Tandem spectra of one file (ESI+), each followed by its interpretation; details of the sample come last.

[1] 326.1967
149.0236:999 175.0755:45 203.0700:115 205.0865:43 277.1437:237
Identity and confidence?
C17H28NO5+; most likely C17H24O5 as [M+NH4]+. No structure assigned. Class: Benzene and substituted derivatives. Confidence 0.84. Observed at 7.6 min.
Assigned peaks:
  149.0236 = C8H5O3+
  175.0755 = C11H11O2+
  277.1437 = C16H21O4+ loss of CH7NO

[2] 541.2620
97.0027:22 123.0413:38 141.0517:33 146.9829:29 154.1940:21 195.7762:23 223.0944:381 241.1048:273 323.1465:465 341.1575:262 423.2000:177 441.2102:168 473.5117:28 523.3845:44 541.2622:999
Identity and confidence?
C25H42NaO11+; most likely C25H42O11 as [M+Na]+. No structure assigned. Class: Carboxylic acids and derivatives. Confidence 0.89. Observed at 8.4 min.
Assigned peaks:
  123.0413 = C5H8NaO2+
  141.0517 = C5H10NaO3+
  223.0944 = C10H16NaO4+
  241.1048 = C10H18NaO5+
  323.1465 = C15H24NaO6+
  341.1575 = C15H26NaO7+
  441.2102 = C20H34NaO9+
  541.2622 = C25H42NaO11+ precursor

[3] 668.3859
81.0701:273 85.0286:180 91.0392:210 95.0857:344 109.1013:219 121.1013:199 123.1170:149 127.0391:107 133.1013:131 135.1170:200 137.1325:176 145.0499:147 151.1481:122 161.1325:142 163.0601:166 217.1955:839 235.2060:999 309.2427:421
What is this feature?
Tentative composition C31H58NO14+. Observed at 8.1 min.
Assigned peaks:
  81.0701 = C6H9+
  85.0286 = C4H5O2+
  91.0392 = C3H7O3+
  95.0857 = C7H11+
  109.1013 = C8H13+
  121.1013 = C9H13+
  123.1170 = C9H15+
  127.0391 = C6H7O3+
  133.1013 = C10H13+
  135.1170 = C10H15+
  137.1325 = C10H17+
  145.0499 = C6H9O4+
  151.1481 = C11H19+
  161.1325 = C12H17+
  163.0601 = C6H11O5+
  217.1955 = C16H25+
  235.2060 = C16H27O+
  309.2427 = C19H33O3+

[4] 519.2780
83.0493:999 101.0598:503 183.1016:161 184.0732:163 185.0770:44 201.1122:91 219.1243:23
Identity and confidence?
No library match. Formula: undetermined. Fragments with one fitting formula: 101.0598 C5H9O2+, 83.0493 C5H7O+. Observed at 8.5 min.

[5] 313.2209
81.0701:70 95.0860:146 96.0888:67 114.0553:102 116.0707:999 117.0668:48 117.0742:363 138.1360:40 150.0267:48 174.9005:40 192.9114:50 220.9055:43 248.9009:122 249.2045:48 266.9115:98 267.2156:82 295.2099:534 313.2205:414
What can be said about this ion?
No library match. Formula: undetermined. Mass differences fit H2O to 295.2099. Fragments with one fitting formula: 116.0707 C5H10NO2+, 95.0860 C7H11+, 81.0701 C6H9+. Observed at 7.7 min.

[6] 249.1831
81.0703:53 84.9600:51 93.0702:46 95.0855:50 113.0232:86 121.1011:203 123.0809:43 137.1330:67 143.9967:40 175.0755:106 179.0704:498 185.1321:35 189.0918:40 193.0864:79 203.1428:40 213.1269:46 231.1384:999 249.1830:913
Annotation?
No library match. Formula: undetermined. Fragments with one fitting formula: 137.1330 C10H17+, 121.1011 C9H13+, 81.0703 C6H9+. Observed at 8.1 min.

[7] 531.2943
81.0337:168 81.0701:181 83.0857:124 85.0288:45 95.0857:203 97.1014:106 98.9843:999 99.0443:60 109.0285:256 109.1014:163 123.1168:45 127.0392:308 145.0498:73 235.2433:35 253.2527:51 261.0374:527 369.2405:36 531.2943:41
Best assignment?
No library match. Tentative formulas, best first: C28H44NaO8+, score 0.14. Fragments with one fitting formula: 145.0498 C6H9O4+, 127.0392 C6H7O3+, 109.1014 C8H13+, 109.0285 C6H5O2+, 99.0443 C5H7O2+, 97.1014 C7H13+, 95.0857 C7H11+, 83.0857 C6H11+, 81.0701 C6H9+, 81.0337 C5H5O+. Observed at 7.9 min.

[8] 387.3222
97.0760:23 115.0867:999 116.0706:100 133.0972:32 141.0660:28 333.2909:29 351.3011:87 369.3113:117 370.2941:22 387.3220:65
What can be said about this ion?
Tentatively 3-hydroxyhexadecanoyl ornithine, CCCCCCCCCCCCCC(O)CC(=O)NC(CCCN)C(=O)O or a related isomer (C21H42N2O4, [M+H]+). Class: Carboxylic acids and derivatives. Confidence 0.55. Observed at 8.3 min.
Assigned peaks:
  115.0867 = C5H11N2O+
  116.0706 = C5H10NO2+
  351.3011 = C21H39N2O2+ loss of 2 H2O
  369.3113 = C21H41N2O3+ loss of H2O
  387.3220 = C21H43N2O4+ precursor
Structure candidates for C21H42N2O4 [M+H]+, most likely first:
  3-hydroxyhexadecanoyl ornithine, CCCCCCCCCCCCCC(O)CC(=O)NC(CCCN)C(=O)O: 55%
  none of these: 45%

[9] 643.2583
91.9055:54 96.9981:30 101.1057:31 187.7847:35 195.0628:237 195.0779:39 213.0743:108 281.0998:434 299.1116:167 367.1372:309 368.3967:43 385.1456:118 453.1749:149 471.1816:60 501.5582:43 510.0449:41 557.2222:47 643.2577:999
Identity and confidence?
Tentatively CC(O)CC(=O)OC(C)CC(=O)OC(C)CC(=O)OC(C)CC(=O)OC(C)CC(=O)OC(C)CC(=O)OC(C)CC(=O)O or a related isomer (C28H44O15, [M+Na]+). Class: Carboxylic acids and derivatives. Confidence 0.52. Observed at 7.5 min.
Assigned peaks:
  195.0628 = C8H12NaO4+
  195.0779 = C12H12NaO+
  213.0743 = C8H14NaO5+
  281.0998 = C12H18NaO6+
  367.1372 = C16H24NaO8+
  385.1456 = C16H26NaO9+
  643.2577 = C28H44NaO15+ precursor
Structure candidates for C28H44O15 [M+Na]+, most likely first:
  CC(O)CC(=O)OC(C)CC(=O)OC(C)CC(=O)OC(C)CC(=O)OC(C)CC(=O)OC(C)CC(=O)OC(C)CC(=O)O: 46%
  none of these: 54%

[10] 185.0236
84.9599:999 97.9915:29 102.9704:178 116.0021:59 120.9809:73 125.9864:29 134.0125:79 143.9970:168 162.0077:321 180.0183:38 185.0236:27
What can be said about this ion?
Reads as calcium adduct ion (CaC5H9N2O3+). Confidence 0.93. Observed at 7.5 min.

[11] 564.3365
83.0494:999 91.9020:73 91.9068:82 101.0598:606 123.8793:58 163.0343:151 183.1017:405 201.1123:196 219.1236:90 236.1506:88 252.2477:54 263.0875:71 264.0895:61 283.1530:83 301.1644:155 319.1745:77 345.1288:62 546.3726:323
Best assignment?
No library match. Formula: undetermined. Fragments with one fitting formula: 101.0598 C5H9O2+, 83.0494 C5H7O+. Observed at 8.5 min.

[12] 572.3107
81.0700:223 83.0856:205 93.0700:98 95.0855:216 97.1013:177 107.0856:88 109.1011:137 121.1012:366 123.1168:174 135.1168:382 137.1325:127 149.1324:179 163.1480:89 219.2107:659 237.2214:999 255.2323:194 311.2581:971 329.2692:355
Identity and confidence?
Likely the lipid SQMG 16:1 (C25H46O11S, [M+NH4]+). Confidence 0.79. Observed at 8.5 min.
Assigned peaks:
  81.0700 = C6H9+
  83.0856 = C6H11+
  93.0700 = C7H9+
  95.0855 = C7H11+
  97.1013 = C7H13+
  107.0856 = C8H11+
  109.1011 = C8H13+
  121.1012 = C9H13+
  123.1168 = C9H15+
  135.1168 = C10H15+
  137.1325 = C10H17+
  149.1324 = C11H17+
  163.1480 = C12H19+
  219.2107 = C16H27+
  237.2214 = C16H29O+
  255.2323 = C16H31O2+
  311.2581 = C19H35O3+
  329.2692 = C19H37O4+

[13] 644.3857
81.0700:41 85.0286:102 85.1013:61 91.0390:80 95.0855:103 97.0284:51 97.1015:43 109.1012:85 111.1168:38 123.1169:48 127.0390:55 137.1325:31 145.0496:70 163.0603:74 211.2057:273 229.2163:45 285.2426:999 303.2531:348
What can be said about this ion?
Tentative composition C29H58NO14+. Observed at 8.3 min.
Assigned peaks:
  81.0700 = C6H9+
  85.0286 = C4H5O2+
  85.1013 = C6H13+
  91.0390 = C3H7O3+
  95.0855 = C7H11+
  97.0284 = C5H5O2+
  97.1015 = C7H13+
  109.1012 = C8H13+
  123.1169 = C9H15+
  127.0390 = C6H7O3+
  145.0496 = C6H9O4+
  163.0603 = C6H11O5+
  211.2057 = C14H27O+
  229.2163 = C14H29O2+
  285.2426 = C17H33O3+
  303.2531 = C17H35O4+

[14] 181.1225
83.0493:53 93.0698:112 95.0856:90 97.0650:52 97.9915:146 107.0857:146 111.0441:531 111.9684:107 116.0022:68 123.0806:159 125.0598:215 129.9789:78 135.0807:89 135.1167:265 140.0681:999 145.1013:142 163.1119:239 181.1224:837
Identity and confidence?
The ion is C11H17O2+. Confidence 1.00. Observed at 8.3 min.
Assigned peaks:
  83.0493 = C5H7O+ loss of C6H10O
  93.0698 = C7H9+ loss of C4H8O2
  95.0856 = C7H11+ loss of C4H6O2
  97.0650 = C6H9O+ loss of C5H8O
  107.0857 = C8H11+ loss of C3H6O2
  111.0441 = C6H7O2+ loss of C5H10
  123.0806 = C8H11O+ loss of C3H6O
  125.0598 = C7H9O2+ loss of C4H8
  135.0807 = C9H11O+ loss of C2H6O
  135.1167 = C10H15+ loss of CH2O2
  145.1013 = C11H13+ loss of 2 H2O
  163.1119 = C11H15O+ loss of H2O
  181.1224 = C11H17O2+ precursor

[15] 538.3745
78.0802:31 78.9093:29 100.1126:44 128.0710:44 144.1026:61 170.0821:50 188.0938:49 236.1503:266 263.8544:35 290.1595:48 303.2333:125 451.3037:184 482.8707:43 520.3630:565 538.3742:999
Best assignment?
Tentative composition C30H52NO7+. Observed at 8.0 min.
Assigned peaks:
  100.1126 = C6H14N+
  128.0710 = C6H10NO2+
  144.1026 = C7H14NO2+
  170.0821 = C8H12NO3+
  236.1503 = C10H22NO5+
  290.1595 = C13H24NO6+
  303.2333 = C20H31O2+
  520.3630 = C30H50NO6+ loss of H2O
  538.3742 = C30H52NO7+ precursor

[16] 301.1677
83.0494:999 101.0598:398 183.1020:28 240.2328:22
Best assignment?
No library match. Tentative formulas, best first: C14H26N2O3P+, score 0.08. Fragments with one fitting formula: 101.0598 C5H9O2+, 83.0494 C5H7O+. Observed at 7.7 min.

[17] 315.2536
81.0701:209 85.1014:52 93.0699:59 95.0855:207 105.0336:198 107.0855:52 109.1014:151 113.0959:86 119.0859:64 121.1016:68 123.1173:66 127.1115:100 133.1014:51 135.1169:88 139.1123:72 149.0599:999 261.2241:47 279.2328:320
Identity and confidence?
The ion is C18H35O4+. Confidence 1.00. Observed at 7.5 min.
Assigned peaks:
  81.0701 = C6H9+
  85.1014 = C6H13+
  93.0699 = C7H9+
  95.0855 = C7H11+
  105.0336 = C7H5O+
  107.0855 = C8H11+
  109.1014 = C8H13+
  113.0959 = C7H13O+
  119.0859 = C9H11+
  121.1016 = C9H13+
  123.1173 = C9H15+
  127.1115 = C8H15O+
  133.1014 = C10H13+
  135.1169 = C10H15+
  139.1123 = C9H15O+
  279.2328 = C18H31O2+ loss of 2 H2O

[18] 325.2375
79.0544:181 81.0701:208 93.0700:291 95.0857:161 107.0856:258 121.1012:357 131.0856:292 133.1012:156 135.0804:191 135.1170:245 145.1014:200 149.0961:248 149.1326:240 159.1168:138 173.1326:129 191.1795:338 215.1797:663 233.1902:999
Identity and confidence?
Likely the lipid MG 16:3 (C19H32O4, [M+H]+). Confidence 0.87. Observed at 8.5 min.
Assigned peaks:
  79.0544 = C6H7+
  81.0701 = C6H9+
  93.0700 = C7H9+
  95.0857 = C7H11+
  107.0856 = C8H11+
  121.1012 = C9H13+
  131.0856 = C10H11+
  133.1012 = C10H13+
  135.0804 = C9H11O+
  135.1170 = C10H15+
  145.1014 = C11H13+
  149.0961 = C10H13O+
  149.1326 = C11H17+
  159.1168 = C12H15+
  173.1326 = C13H17+
  191.1795 = C14H23+
  215.1797 = C16H23+
  233.1902 = C16H25O+ loss of C3H8O3

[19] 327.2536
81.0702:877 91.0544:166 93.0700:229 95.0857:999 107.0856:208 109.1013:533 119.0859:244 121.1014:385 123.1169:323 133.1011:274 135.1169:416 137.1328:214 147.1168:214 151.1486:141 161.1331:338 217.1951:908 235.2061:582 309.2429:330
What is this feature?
A weak lead: MG 16:2, C19H34O4, [M+H]+. Confidence 0.68. Observed at 8.1 min.
Assigned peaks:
  81.0702 = C6H9+
  91.0544 = C7H7+
  93.0700 = C7H9+
  95.0857 = C7H11+
  107.0856 = C8H11+
  109.1013 = C8H13+
  119.0859 = C9H11+
  121.1014 = C9H13+
  123.1169 = C9H15+
  133.1011 = C10H13+
  135.1169 = C10H15+
  137.1328 = C10H17+
  147.1168 = C11H15+
  151.1486 = C11H19+
  161.1331 = C12H17+
  217.1951 = C16H25+
  235.2061 = C16H27O+ loss of C3H8O3
  309.2429 = C19H33O3+ loss of H2O

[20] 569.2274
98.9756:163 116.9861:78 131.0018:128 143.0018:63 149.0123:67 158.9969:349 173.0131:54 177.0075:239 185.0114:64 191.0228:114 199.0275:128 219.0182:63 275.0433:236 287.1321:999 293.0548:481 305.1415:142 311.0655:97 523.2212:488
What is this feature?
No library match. Tentative formulas, best first: C25H37N4O9S+, score 0.26. Mass differences fit CH2O2 to 523.2212. Observed at 7.9 min.

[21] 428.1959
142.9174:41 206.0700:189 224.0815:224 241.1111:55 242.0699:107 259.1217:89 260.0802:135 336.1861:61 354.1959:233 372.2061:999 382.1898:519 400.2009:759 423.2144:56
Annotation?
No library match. Tentative formulas, best first: C17H36NO7P2+, score 0.14. Mass differences fit CO to 400.2009, CH2O2 to 382.1898, C2H2O3 to 354.1959. Observed at 8.2 min.

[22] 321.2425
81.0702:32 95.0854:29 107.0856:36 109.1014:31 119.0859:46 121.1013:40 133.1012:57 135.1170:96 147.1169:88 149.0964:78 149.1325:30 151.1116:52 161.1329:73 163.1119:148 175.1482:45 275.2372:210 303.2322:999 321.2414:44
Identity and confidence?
Tentatively 12,15-Epoxy-13,14-dimethyloctadeca-12,14,16-trienoic acid, CC=Cc1oc(CCCCCCCCCCC(=O)O)c(C)c1C or a related isomer (C20H32O3, [M+H]+). Confidence 0.58. Observed at 8.2 min.
Assigned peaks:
  119.0859 = C9H11+
  121.1013 = C9H13+
  133.1012 = C10H13+
  135.1170 = C10H15+
  147.1169 = C11H15+
  149.0964 = C10H13O+
  151.1116 = C10H15O+
  161.1329 = C12H17+
  163.1119 = C11H15O+
  175.1482 = C13H19+
  275.2372 = C19H31O+ loss of CH2O2
  303.2322 = C20H31O2+ loss of H2O
  321.2414 = C20H33O3+ precursor
Structure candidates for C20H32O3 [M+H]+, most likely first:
  12,15-Epoxy-13,14-dimethyloctadeca-12,14,16-trienoic acid, CC=Cc1oc(CCCCCCCCCCC(=O)O)c(C)c1C: 58%
  6-Oxocativic acid, CC1=CC(=O)C2C(C)(C)CCCC2(C)C1CCC(C)CC(=O)O: 6%
  none of these: 36%

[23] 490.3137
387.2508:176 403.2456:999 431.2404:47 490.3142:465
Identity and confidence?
Tentative composition C26H45NNaO6+. Confidence 0.67. Observed at 8.3 min.
Assigned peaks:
  387.2508 = C22H36NaO4+
  403.2456 = C22H36NaO5+ loss of C4H9NO
  431.2404 = C23H36NaO6+ loss of C3H9N
  490.3142 = C26H45NNaO6+ precursor

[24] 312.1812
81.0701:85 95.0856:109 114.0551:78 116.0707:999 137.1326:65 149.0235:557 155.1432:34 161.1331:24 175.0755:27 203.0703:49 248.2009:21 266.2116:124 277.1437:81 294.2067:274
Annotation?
Tentative composition C16H26NO5+. Confidence 0.70. Observed at 7.6 min.
Assigned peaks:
  81.0701 = C6H9+
  95.0856 = C7H11+
  114.0551 = C5H8NO2+
  116.0707 = C5H10NO2+
  137.1326 = C10H17+
  149.0235 = C8H5O3+
  277.1437 = C16H21O4+ loss of H2O + NH3

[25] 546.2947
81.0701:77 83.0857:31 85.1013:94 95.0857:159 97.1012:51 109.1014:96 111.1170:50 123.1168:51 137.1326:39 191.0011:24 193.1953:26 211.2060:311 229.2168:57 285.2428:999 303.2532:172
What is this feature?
A weak lead: SQMG 14:0, C23H44O11S, [M+NH4]+. Confidence 0.67. Observed at 8.2 min.
Assigned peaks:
  81.0701 = C6H9+
  85.1013 = C6H13+
  95.0857 = C7H11+
  97.1012 = C7H13+
  109.1014 = C8H13+
  111.1170 = C8H15+
  123.1168 = C9H15+
  211.2060 = C14H27O+
  229.2168 = C14H29O2+
  285.2428 = C17H33O3+
  303.2532 = C17H35O4+

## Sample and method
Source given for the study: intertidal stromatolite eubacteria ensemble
MS platform: Q Exactive
Preparation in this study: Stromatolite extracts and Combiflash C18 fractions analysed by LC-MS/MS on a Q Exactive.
Flag: 7
Material: stromatolite
Setting: intertidal pool
Dataset: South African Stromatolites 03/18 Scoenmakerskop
